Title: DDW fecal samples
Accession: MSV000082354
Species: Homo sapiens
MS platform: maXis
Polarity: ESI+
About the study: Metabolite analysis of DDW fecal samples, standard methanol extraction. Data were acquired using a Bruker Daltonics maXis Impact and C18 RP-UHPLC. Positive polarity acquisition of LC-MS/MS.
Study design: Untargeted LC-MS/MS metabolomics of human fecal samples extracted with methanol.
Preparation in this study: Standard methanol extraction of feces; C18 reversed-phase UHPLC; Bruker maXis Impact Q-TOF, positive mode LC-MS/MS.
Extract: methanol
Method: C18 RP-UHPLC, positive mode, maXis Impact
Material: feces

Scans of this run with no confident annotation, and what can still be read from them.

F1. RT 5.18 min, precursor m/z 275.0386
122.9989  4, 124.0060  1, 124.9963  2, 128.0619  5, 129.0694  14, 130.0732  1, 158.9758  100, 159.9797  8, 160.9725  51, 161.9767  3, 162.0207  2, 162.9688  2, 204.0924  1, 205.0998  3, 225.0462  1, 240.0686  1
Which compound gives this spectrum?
Fragment formulas: 158.9758 C7H5Cl2+, 129.0694 C10H9+, 122.9989 C7H4Cl+. Ion formula probably C16H13Cl2+. (p = 0.65)

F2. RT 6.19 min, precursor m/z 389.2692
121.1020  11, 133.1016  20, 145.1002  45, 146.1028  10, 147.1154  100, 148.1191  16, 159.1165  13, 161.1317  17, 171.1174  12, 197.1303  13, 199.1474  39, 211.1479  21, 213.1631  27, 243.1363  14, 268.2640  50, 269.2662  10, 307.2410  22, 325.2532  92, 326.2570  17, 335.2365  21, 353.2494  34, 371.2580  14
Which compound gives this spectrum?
Neutral losses: H2O to 371.2580, 3 H2O to 335.2365, CH2O2 + H2O to 325.2532. Fragment formulas: 325.2532 C23H33O+, 145.1002 C11H13+. Ion formula C24H37O4+; adduct and structure open. Class: Steroids and steroid derivatives. (p = 1.00)

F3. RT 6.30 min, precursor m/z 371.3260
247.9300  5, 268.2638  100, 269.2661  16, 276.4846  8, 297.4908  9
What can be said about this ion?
Ion formula probably C21H43N2O3+. (p = 0.77)

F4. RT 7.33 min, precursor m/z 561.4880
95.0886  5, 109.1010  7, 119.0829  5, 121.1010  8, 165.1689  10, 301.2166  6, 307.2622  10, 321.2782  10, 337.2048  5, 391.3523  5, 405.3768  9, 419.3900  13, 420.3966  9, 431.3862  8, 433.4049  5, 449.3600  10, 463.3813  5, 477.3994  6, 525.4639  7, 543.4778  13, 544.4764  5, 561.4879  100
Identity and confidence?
Neutral losses: H2O to 543.4778, 2 H2O to 525.4639. Fragments: 543.4778 C36H63O3+, 419.3900 C28H51O2+. Ion formula probably C36H65O4+. (p = 0.76)

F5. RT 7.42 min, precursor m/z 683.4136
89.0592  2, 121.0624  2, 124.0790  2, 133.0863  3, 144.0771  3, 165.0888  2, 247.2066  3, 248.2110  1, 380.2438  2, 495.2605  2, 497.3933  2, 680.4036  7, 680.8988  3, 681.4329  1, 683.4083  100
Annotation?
Low-mass fragments fit 133.0863 C6H13O3+, 89.0592 C4H9O2+. Often a marker: 133.0863 (polyethylene glycol unit), 89.0592 (polyethylene glycol unit); isomers are possible.

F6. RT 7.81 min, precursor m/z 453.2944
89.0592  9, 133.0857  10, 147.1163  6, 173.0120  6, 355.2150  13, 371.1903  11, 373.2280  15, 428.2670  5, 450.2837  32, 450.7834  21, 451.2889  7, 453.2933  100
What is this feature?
Low-mass fragments fit 147.1163 C11H15+, 89.0592 C4H9O2+. Often a marker: 89.0592 (polyethylene glycol unit); isomers are possible.

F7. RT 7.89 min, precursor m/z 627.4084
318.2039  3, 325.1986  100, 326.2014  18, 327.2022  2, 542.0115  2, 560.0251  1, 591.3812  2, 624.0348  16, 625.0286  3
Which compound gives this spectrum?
Ion formula probably C32H60NaO10+. (p = 0.87)

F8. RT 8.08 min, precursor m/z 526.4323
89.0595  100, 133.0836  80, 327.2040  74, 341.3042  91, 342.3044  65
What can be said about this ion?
Ion formula probably C27H60NO8+. The call may need more than this one scan.

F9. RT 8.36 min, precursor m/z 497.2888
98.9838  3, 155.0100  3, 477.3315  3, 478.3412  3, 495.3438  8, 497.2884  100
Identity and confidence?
Ion formula probably C23H46O9P+.

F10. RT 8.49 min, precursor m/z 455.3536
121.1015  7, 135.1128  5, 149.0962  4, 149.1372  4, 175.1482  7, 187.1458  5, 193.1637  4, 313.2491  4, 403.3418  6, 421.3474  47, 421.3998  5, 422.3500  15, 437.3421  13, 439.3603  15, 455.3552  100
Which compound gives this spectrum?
Neutral losses: H2O to 437.3421. Ion formula C30H47O3+; adduct and structure open. This scan alone may not settle the call.

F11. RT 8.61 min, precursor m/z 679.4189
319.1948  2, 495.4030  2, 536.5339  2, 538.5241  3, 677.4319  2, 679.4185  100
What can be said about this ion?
Ion formula C39H60NaO8+; adduct and structure open. This ion alone may not settle the call.

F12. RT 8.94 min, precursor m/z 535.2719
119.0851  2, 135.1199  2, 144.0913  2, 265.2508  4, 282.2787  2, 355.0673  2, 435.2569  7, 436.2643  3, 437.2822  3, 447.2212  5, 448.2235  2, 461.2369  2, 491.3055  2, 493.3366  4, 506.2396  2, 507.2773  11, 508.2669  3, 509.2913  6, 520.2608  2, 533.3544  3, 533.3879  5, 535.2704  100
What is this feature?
Reads as siloxane background ion. This scan alone may not settle the call. (p = 0.93)

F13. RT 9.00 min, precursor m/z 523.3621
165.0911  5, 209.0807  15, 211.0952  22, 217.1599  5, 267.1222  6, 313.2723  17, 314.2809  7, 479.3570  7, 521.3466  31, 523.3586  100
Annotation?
Ion formula C28H52NaO7+; adduct and structure open. (p = 1.00)

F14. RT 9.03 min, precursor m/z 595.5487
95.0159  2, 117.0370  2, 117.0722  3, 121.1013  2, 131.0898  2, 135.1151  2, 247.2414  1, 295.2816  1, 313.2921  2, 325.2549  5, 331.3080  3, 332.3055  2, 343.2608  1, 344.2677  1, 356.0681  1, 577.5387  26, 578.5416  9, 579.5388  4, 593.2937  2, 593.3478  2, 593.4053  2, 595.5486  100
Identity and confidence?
Neutral losses: H2O to 577.5387. Low-mass fragments fit 121.1013 C9H13+. Candidate ion formulas, none certain: C38H75O2S+ (59% of fragment height).

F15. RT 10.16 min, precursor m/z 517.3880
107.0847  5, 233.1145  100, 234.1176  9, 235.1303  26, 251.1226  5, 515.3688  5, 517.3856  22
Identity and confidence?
Assigned ions: 235.1303 C12H20NaO3+, 233.1145 C12H18NaO3+, 107.0847 C8H11+. Likely formula C30H54O5 ([M+Na]+, ion C30H54NaO5+). (p = 0.88)

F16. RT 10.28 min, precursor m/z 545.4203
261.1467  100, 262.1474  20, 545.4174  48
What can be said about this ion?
Ion formula probably C32H58NaO5+. This scan alone may not settle the call. (p = 0.72)

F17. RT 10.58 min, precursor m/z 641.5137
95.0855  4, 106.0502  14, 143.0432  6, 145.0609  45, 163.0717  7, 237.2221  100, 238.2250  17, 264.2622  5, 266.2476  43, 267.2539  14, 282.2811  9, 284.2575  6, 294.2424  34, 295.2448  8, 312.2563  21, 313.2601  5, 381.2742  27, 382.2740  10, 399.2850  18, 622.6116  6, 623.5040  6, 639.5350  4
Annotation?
Fragments: 399.2850 C21H39N2O5+, 381.2742 C21H37N2O4+, 294.2424 C18H32NO2+, 266.2476 C17H32NO+, 237.2221 C16H29O+, 145.0609 C5H9N2O3+. Likely formula C36H68N2O7 ([M+H]+, ion C36H69N2O7+). (p = 0.99).
Ranked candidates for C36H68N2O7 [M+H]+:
  Topostin D (D640), CCCCCCCCCCCCCC(CC(=O)NCC(=O)NC(CO)C(=O)O)OC(=O)CCCCCCCCCCCC(C)C, p=0.21
  CC(C)CCCCCCCCCCCC(=O)OC(CCCCCCCCCCC(C)C)CC(=O)NCC(=O)NC(CO)C(=O)O, p=0.20
  NAGlySer 15:0/16:0, CCCCCCCCCCCCCCC(=O)OC(CCCCCCCC)CCCCCCC(=O)NCC(=O)NC(CO)C(=O)O, p=0.13
  other, p=0.46

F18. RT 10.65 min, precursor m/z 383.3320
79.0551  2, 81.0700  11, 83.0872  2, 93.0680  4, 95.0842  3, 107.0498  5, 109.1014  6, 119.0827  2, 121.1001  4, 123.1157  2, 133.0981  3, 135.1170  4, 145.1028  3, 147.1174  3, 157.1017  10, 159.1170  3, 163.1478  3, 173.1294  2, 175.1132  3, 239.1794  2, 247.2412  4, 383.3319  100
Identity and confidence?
Ion formula C27H43O+; adduct and structure open. This scan alone may not settle the call. (p = 0.97).
Ranked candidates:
  CC(C)CCCC(C)C1CCC2C3=CC=C4CC(=O)CCC4(C)C3CCC21C as [M+H]+, p=0.17
  alfacalcidol, C=C1C(=CC=C2CCCC3(C)C2CCC3C(C)CCCC(C)C)CC(O)CC1O as [M+H-H2O]+, p=0.12
  C=C1C=CC(O)CC1=CC=C1CCCC2(C)C1CCC2C(C)CCCC(C)C as [M+H]+ (in silico), p=0.04
  other, p=0.67

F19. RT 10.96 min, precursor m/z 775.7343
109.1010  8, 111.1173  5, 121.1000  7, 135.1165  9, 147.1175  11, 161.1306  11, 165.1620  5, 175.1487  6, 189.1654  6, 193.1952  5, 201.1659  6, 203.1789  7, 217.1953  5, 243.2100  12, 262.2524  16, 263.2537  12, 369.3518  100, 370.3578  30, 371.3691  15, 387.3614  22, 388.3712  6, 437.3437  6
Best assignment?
Low-mass fragments fit 147.1175 C11H15+, 135.1165 C10H15+, 109.1010 C8H13+.

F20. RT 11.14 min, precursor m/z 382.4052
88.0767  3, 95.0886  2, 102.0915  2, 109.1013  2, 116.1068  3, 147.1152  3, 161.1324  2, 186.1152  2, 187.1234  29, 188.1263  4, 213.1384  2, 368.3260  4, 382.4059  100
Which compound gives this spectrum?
Low-mass fragments fit 161.1324 C12H17+, 109.1013 C8H13+, 88.0767 C4H10NO+.

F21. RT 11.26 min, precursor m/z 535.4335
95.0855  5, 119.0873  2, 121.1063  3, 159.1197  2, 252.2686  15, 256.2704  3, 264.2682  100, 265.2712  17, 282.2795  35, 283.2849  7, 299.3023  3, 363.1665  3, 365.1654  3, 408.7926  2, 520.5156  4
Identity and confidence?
Candidate ion formulas, none certain: C28H59N2O7+ (56% of fragment height).

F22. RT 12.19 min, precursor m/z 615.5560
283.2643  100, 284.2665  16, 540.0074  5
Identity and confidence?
Likely CCCCCCCCCCCCCCCC(=O)OCCOCCOCCOCCOCCCCCCCCCCCCC or a close isomer (C37H74O6, [M+H]+). (p = 0.72).
Ranked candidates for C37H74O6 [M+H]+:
  CCCCCCCCCCCCCCCC(=O)OCCOCCOCCOCCOCCCCCCCCCCCCC, p=0.72
  other, p=0.28

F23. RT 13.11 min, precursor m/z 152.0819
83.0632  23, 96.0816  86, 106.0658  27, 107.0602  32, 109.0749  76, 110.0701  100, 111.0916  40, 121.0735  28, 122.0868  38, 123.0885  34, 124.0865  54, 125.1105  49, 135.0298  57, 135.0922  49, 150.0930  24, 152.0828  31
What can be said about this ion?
Neutral losses: CO to 124.0865, C2H2O to 110.0701, HNCO to 109.0749, CH3NO to 107.0602. Main product ions: 110.0701 C5H8N3+, 96.0816 C6H10N+. Likely formula C7H9N3O ([M+H]+, ion C7H10N3O+).
